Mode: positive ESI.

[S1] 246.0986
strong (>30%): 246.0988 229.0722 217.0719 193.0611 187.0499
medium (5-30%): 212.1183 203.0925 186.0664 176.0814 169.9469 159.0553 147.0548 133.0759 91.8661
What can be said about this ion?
Tentatively N=C1NC(=O)C(=C2CCNC(=O)c3[nH]ccc32)N1 (C11H11N5O2, [M+H]+). tR 5.1 min.
Assigned peaks: 133.0759 = C8H9N2+; 147.0548 = C8H7N2O+ (C3H5N3O lost); 159.0553 = C9H7N2O+ (C2H5N3O lost); 176.0814 = C9H10N3O+ (C2H2N2O lost); 186.0664 = C10H8N3O+ (CH4N2O lost); 187.0499 = C10H7N2O2+ (CH5N3 lost); 203.0925 = C10H11N4O+ (HNCO lost); 217.0719 = C10H9N4O2+ (CH3N lost); 229.0722 = C11H9N4O2+ (NH3 lost); 246.0988 = C11H12N5O2+ precursor
Candidates for C11H11N5O2 [M+H]+, with the chance of each: N=C1NC(=O)C(=C2CCNC(=O)c3[nH]ccc32)N1: 58%; NC1=NC(=C2CNC(=O)c3[nH]ccc3C2)C(=O)N1: 6%; something else: 36%

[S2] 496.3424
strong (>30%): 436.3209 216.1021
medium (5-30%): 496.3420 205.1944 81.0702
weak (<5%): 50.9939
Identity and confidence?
Best ion formula, uncertain: C31H46NO4+. tR 8.5 min.
Assigned peaks: 81.0702 = C6H9+; 205.1944 = C15H25+; 216.1021 = C13H14NO2+; 436.3209 = C29H42NO2+ (C2H4O2 lost); 496.3420 = C31H46NO4+ precursor
Candidates for C31H45NO4 [M+H]+, with the chance of each: CC(=O)NCC(C)CC1=C2CC3C4CC=C5CC(OC(C)=O)CCC5(C)C4CCC3(C)C2C(C)C1=O: 24%; CC(=O)OC1CCC2(C)C(=CCC3C2CCC2(C)C(C(C)C4CC(NC5CC5)=CC(=O)O4)CCC32)C1: 4%; CC(=O)OC1CCC2(C)C(=CCC3C2CCC2(C)C3CC3OC(C4CC(C)CN4C(C)=O)=C(C)C32)C1: 3%; something else: 69%

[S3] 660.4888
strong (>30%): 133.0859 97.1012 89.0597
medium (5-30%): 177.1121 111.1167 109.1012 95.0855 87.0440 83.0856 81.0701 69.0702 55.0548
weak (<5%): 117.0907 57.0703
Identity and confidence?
Likely formula C32H66O12 ([M+NH4]+, ion C32H70NO12+). tR 5.4 min.
Assigned peaks: 55.0548 = C4H7+; 57.0703 = C4H9+; 69.0702 = C5H9+; 81.0701 = C6H9+; 83.0856 = C6H11+; 87.0440 = C4H7O2+; 89.0597 = C4H9O2+; 95.0855 = C7H11+; 97.1012 = C7H13+; 109.1012 = C8H13+; 111.1167 = C8H15+; 117.0907 = C6H13O2+; 133.0859 = C6H13O3+; 177.1121 = C8H17O4+

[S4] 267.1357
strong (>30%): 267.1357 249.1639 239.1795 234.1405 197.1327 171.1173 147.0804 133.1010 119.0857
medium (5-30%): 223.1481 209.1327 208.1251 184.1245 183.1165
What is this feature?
Composition C16H20NaO2+; not identified further. This ion alone may not settle the call. tR 6.0 min.
Assigned peaks: 119.0857 = C9H11+; 133.1010 = C10H13+; 147.0804 = C10H11O+; 171.1173 = C13H15+ (C3H5NaO2 lost); 183.1165 = C14H15+ (C2H5NaO2 lost); 184.1245 = C14H16+•; 197.1327 = C15H17+ (CH3NaO2 lost); 208.1251 = C16H16+•; 209.1327 = C16H17+ (H3NaO2 lost); 267.1357 = C16H20NaO2+ precursor

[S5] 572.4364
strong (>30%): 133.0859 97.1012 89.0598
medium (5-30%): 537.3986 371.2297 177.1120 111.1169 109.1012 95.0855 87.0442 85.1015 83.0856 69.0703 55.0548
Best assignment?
Likely formula C28H58O10 ([M+NH4]+, ion C28H62NO10+). tR 5.4 min.
Assigned peaks: 55.0548 = C4H7+; 69.0703 = C5H9+; 83.0856 = C6H11+; 85.1015 = C6H13+; 87.0442 = C4H7O2+; 89.0598 = C4H9O2+; 95.0855 = C7H11+; 97.1012 = C7H13+; 109.1012 = C8H13+; 111.1169 = C8H15+; 133.0859 = C6H13O3+; 177.1120 = C8H17O4+; 537.3986 = C28H57O9+ (H2O + NH3 lost)
Candidates for C28H58O10 [M+NH4]+, with the chance of each: CCCCCCCCCCC(O)COCCOCCOCCOCCOCCOCCOCCOCCO: 19%; OCCCCCCCCCCCCOCCOCCOCCOCCOCCOCCOCCOCCO (in silico): 11%; something else: 70%

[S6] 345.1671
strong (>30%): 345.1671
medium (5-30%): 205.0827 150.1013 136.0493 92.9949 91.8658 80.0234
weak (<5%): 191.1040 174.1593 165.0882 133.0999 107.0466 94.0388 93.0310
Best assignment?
Best ion formula, uncertain: C18H26NaO5+. tR 5.5 min.
Assigned peaks: 92.9949 = C3H2NaO2+; 93.0310 = C4H6NaO+; 107.0466 = C5H8NaO+; 165.0882 = C8H14NaO2+; 191.1040 = C10H16NaO2+; 205.0827 = C10H14NaO3+; 345.1671 = C18H26NaO5+ precursor

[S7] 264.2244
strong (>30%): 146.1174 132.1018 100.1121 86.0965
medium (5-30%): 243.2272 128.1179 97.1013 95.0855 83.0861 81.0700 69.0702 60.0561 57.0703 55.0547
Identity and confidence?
Low-mass fragments fit 57.0703 C4H9+, 55.0547 C4H7+. tR 5.2 min.

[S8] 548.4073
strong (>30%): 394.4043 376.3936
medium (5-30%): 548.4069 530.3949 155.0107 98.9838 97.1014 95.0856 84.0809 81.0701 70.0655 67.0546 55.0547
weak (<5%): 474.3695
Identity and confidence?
Probably LPE O-24:2, C29H58NO6P, as [M+H]+. This scan alone may not settle the call. tR 8.6 min.
Assigned peaks: 55.0547 = C4H7+; 67.0546 = C5H7+; 70.0655 = C4H8N+; 81.0701 = C6H9+; 84.0809 = C5H10N+; 95.0856 = C7H11+; 97.1014 = C7H13+; 98.9838 = H4O4P+; 155.0107 = C3H8O5P+; 376.3936 = C26H50N+; 394.4043 = C26H52NO+; 474.3695 = C26H53NO4P+ (C3H6O2 lost); 548.4069 = C29H59NO6P+ precursor

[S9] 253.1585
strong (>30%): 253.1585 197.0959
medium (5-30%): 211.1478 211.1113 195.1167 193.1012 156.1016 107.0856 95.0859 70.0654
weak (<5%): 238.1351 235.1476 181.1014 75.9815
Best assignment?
Precursor loses C2H2O to 211.1478, C3H6 to 211.1113, C4H8 to 197.0959. Low-mass fragments fit 107.0856 C8H11+, 95.0859 C7H11+. tR 5.9 min.

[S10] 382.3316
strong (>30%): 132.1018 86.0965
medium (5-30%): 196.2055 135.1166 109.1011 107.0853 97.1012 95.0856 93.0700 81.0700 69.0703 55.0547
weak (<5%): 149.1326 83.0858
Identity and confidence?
Likely formula C23H43NO3 ([M+H]+, ion C23H44NO3+). Likely class: Carboxylic acids and derivatives. tR 4.9 min.
Assigned peaks: 55.0547 = C4H7+; 69.0703 = C5H9+; 81.0700 = C6H9+; 83.0858 = C6H11+; 86.0965 = C5H12N+; 93.0700 = C7H9+; 95.0856 = C7H11+; 97.1012 = C7H13+; 107.0853 = C8H11+; 109.1011 = C8H13+; 132.1018 = C6H14NO2+; 135.1166 = C10H15+; 149.1326 = C11H17+; 196.2055 = C13H26N+

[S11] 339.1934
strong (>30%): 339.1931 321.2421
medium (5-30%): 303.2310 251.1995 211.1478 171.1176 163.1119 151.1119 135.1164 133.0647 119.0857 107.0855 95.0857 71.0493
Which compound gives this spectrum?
Likely formula C20H28O3 ([M+Na]+, ion C20H28NaO3+). This scan alone may not settle the call. tR 5.7 min.
Assigned peaks: 71.0493 = C4H7O+; 95.0857 = C7H11+; 107.0855 = C8H11+; 119.0857 = C9H11+; 133.0647 = C9H9O+; 135.1164 = C10H15+; 151.1119 = C10H15O+; 163.1119 = C11H15O+; 171.1176 = C13H15+; 211.1478 = C16H19+; 339.1931 = C20H28NaO3+ precursor

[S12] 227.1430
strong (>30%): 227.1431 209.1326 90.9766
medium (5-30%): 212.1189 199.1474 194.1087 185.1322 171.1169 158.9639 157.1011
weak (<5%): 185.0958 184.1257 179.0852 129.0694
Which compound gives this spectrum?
Composition C16H19O+; not identified further. Some main peaks are unassigned, so the spectrum may be mixed. tR 5.9 min.

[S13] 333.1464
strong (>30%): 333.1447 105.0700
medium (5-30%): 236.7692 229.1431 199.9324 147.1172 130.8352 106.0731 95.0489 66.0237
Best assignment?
Best ion formula, uncertain: C17H26KO4+. This ion alone may not settle the call. tR 5.0 min.
Assigned peaks: 95.0489 = C6H7O+; 105.0700 = C8H9+; 147.1172 = C11H15+; 229.1431 = C12H21O4+; 333.1447 = C17H26KO4+ precursor

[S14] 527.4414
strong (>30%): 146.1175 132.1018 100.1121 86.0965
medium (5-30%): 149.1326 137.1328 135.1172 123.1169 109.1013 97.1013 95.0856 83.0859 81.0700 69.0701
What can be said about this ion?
Tentative formulas, best first: C30H59N2O5+, score 0.78. If C30H59N2O5+: peaks explained: 149.1326 C11H17+, 146.1175 C7H16NO2+, 137.1328 C10H17+, 135.1172 C10H15+, 132.1018 C6H14NO2+, 123.1169 C9H15+, 109.1013 C8H13+, 100.1121 C6H14N+, 97.1013 C7H13+, 95.0856 C7H11+, 86.0965 C5H12N+, 83.0859 C6H11+, 81.0700 C6H9+, 69.0701 C5H9+. tR 5.2 min.

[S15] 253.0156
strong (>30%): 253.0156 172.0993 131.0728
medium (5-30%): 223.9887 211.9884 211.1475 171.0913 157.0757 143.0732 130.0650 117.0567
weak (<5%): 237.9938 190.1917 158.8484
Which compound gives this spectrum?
No annotation. tR 4.9 min.

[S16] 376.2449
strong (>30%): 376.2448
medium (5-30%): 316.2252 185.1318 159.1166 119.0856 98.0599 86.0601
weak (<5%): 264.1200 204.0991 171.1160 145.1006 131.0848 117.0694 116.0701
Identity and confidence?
Low-mass fragments fit 159.1166 C12H15+, 119.0856 C9H11+, 117.0694 C9H9+, 116.0701 C5H10NO2+, 98.0599 C5H8NO+, 86.0601 C4H8NO+. tR 7.3 min.

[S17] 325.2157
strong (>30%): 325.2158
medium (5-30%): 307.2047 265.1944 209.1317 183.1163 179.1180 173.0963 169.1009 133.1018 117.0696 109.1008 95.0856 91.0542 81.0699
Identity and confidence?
Composition C22H29O2+; not identified further. tR 5.8 min.
Assigned peaks: 81.0699 = C6H9+; 91.0542 = C7H7+; 95.0856 = C7H11+; 109.1008 = C8H13+; 117.0696 = C9H9+; 133.1018 = C10H13+; 169.1009 = C13H13+; 173.0963 = C12H13O+; 183.1163 = C14H15+; 209.1317 = C16H17+; 265.1944 = C20H25+ (C2H4O2 lost); 307.2047 = C22H27O+ (H2O lost); 325.2158 = C22H29O2+ precursor

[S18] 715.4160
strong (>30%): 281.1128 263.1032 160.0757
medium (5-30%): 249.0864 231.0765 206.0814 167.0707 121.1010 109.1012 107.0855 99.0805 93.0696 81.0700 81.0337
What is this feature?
Tentative formulas, best first: C39H59N2O10+, score 0.24. Low-mass fragments fit 167.0707 C9H11O3+, 121.1010 C9H13+, 109.1012 C8H13+, 107.0855 C8H11+, 99.0805 C6H11O+, 93.0696 C7H9+, 81.0700 C6H9+, 81.0337 C5H5O+. tR 7.7 min.

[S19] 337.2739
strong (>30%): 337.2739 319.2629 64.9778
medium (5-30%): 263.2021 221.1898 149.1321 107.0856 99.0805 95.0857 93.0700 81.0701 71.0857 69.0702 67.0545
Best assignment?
Likely formula C21H36O3 ([M+H]+, ion C21H37O3+). tR 8.4 min.
Assigned peaks: 67.0545 = C5H7+; 69.0702 = C5H9+; 71.0857 = C5H11+; 81.0701 = C6H9+; 93.0700 = C7H9+; 95.0857 = C7H11+; 99.0805 = C6H11O+; 107.0856 = C8H11+; 149.1321 = C11H17+; 221.1898 = C15H25O+; 319.2629 = C21H35O2+ (H2O lost); 337.2739 = C21H37O3+ precursor
Candidates for C21H36O3 [M+H]+, with the chance of each: 3-Methyl-5-pentyl-2-furanundecanoic acid, CCCCCc1cc(C)c(CCCCCCCCCCC(=O)O)o1: 10%; something else: 90%

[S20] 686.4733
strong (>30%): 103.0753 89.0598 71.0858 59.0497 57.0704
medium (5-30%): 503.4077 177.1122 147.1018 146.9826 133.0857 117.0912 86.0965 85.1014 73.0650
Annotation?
Probably PC 27:0, C35H70NO8P, as [M+Na]+. This ion alone may not settle the call. tR 8.3 min.
Assigned peaks: 57.0704 = C4H9+; 59.0497 = C3H7O+; 71.0858 = C5H11+; 73.0650 = C4H9O+; 85.1014 = C6H13+; 86.0965 = C5H12N+; 103.0753 = C5H11O2+; 117.0912 = C6H13O2+; 146.9826 = C2H5NaO4P+; 147.1018 = C7H15O3+; 503.4077 = C30H56NaO4+

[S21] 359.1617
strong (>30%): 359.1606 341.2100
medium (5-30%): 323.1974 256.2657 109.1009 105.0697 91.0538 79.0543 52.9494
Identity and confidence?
Best ion formula, uncertain: C19H28KO4+. This ion alone may not settle the call. tR 5.4 min.

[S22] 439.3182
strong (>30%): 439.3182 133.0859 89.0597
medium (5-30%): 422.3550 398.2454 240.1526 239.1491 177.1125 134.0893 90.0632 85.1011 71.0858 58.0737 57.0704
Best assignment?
Tentative formulas, best first: C22H48O6P+, score 0.65. The first would be C22H47O6P as [M+H]+. If C22H48O6P+: assigned ions: 85.1011 C6H13+, 71.0858 C5H11+, 57.0704 C4H9+. tR 7.3 min.

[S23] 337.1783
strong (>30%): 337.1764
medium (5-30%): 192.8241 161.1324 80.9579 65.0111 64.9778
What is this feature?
Best ion formula, uncertain: C20H26NaO3+. This ion alone may not settle the call. tR 5.9 min.

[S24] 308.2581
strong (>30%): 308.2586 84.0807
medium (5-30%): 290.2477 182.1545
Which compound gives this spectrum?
Likely formula C19H33NO2 ([M+H]+, ion C19H34NO2+). tR 5.2 min.
Assigned peaks: 84.0807 = C5H10N+; 182.1545 = C11H20NO+; 290.2477 = C19H32NO+ (H2O lost); 308.2586 = C19H34NO2+ precursor

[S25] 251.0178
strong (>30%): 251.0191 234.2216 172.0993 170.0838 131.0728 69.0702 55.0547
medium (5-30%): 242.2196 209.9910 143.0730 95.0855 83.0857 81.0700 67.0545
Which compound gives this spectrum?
Best ion formula, uncertain: C11H12BrN2+. This scan alone may not settle the call. tR 4.9 min.
Assigned peaks: 55.0547 = C4H7+; 67.0545 = C5H7+; 69.0702 = C5H9+; 81.0700 = C6H9+; 95.0855 = C7H11+; 131.0728 = C9H9N+•; 143.0730 = C10H9N+•; 172.0993 = C11H12N2+•; 209.9910 = C9H9BrN+ (C2H3N lost); 251.0191 = C11H12BrN2+ precursor

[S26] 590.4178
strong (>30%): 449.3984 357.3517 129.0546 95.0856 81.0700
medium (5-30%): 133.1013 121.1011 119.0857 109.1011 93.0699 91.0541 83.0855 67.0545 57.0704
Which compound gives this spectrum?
Best ion formula, uncertain: C31H61NO7P+. Likely class: Glycerophospholipids. tR 8.7 min.
Assigned peaks: 57.0704 = C4H9+; 67.0545 = C5H7+; 81.0700 = C6H9+; 83.0855 = C6H11+; 91.0541 = C7H7+; 93.0699 = C7H9+; 95.0856 = C7H11+; 109.1011 = C8H13+; 119.0857 = C9H11+; 121.1011 = C9H13+; 129.0546 = C6H9O3+; 133.1013 = C10H13+; 357.3517 = C26H45+; 449.3984 = C29H53O3+

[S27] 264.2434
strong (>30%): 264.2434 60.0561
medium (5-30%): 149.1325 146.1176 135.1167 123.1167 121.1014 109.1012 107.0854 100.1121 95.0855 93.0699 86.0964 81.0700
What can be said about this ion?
Tentatively 2-[(2E,6E)-3,7,11-trimethyldodeca-2,6,10-trienyl]guanidine, CC(C)=CCCC(C)=CCCC(C)=CCN=C(N)N (C16H29N3, [M+H]+). tR 5.3 min.
Assigned peaks: 81.0700 = C6H9+; 86.0964 = C5H12N+; 93.0699 = C7H9+; 95.0855 = C7H11+; 100.1121 = C6H14N+; 107.0854 = C8H11+; 109.1012 = C8H13+; 121.1014 = C9H13+; 123.1167 = C9H15+; 135.1167 = C10H15+; 149.1325 = C11H17+; 264.2434 = C16H30N3+ precursor
Candidates for C16H29N3 [M+H]+, with the chance of each: 2-[(2E,6E)-3,7,11-trimethyldodeca-2,6,10-trienyl]guanidine, CC(C)=CCCC(C)=CCCC(C)=CCN=C(N)N: 64%; something else: 36%

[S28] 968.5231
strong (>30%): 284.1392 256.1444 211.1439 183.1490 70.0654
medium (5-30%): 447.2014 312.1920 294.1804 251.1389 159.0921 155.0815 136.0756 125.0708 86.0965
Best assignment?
Low-mass fragments fit 159.0921 C10H11N2+, 155.0815 C7H11N2O2+, 136.0756 C8H10NO+, 125.0708 C6H9N2O+, 86.0965 C5H12N+, 70.0654 C4H8N+. tR 5.1 min.

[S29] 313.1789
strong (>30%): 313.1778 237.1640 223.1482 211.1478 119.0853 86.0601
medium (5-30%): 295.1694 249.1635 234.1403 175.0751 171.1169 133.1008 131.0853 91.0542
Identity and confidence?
Precursor loses H2O to 295.1694, CH2O2 + H2O to 249.1635. Low-mass fragments fit 171.1169 C13H15+, 133.1008 C10H13+, 131.0853 C10H11+, 119.0853 C9H11+, 91.0542 C7H7+, 86.0601 C4H8NO+. tR 5.7 min.

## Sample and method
Source given for the study: environmental samples
Acquired on: Q Exactive
Study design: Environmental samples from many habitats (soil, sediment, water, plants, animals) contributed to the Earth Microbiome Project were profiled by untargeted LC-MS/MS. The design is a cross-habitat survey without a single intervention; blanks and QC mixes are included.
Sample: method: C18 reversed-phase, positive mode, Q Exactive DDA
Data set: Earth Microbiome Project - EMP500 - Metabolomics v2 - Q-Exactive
